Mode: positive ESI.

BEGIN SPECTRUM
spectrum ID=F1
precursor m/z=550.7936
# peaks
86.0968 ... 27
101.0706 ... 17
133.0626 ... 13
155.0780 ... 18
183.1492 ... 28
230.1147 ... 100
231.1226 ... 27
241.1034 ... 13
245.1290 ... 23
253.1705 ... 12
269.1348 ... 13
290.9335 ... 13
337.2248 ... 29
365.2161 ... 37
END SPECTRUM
Small ions: 101.0706 C4H9N2O+, 86.0968 C5H12N+. Retention time: 2.9 min.

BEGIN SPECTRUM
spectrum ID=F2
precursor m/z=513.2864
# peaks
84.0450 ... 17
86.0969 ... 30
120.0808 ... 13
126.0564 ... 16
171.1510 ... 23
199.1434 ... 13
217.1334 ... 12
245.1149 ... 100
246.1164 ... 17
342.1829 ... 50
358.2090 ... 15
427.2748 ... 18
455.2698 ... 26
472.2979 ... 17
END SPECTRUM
Small ions: 126.0564 C6H8NO2+, 120.0808 C8H10N+, 86.0969 C5H12N+, 84.0450 C4H6NO+. Retention time: 2.9 min.

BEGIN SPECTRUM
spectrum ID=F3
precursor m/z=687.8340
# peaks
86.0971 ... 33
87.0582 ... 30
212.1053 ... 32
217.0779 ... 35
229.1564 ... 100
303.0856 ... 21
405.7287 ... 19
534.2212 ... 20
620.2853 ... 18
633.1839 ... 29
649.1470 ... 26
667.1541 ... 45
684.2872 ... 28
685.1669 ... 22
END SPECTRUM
Small ions: 86.0971 C5H12N+. Retention time: 2.9 min.

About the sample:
Instrument: maXis
Study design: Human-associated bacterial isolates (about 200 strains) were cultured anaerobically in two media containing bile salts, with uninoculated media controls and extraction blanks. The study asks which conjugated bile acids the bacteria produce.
Run details: extract: methanol; strain: Clostridium sp. KLE 1755; time: 72 h anaerobic incubation; method: polar C18 reverse phase, positive ESI, maXis Q-ToF; medium: fecal culture medium with bile salts; run type: medium control
Project: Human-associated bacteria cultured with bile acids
